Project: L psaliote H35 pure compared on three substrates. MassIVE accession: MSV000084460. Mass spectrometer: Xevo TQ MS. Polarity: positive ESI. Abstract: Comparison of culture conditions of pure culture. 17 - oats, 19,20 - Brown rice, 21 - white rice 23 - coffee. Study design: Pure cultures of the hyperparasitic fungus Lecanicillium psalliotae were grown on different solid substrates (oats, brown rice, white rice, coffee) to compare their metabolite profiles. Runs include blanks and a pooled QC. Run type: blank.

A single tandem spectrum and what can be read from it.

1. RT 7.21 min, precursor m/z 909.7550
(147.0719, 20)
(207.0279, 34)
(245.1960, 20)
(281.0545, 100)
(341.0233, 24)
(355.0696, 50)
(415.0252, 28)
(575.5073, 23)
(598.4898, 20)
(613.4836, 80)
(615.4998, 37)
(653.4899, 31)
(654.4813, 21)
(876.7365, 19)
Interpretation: Not annotated.
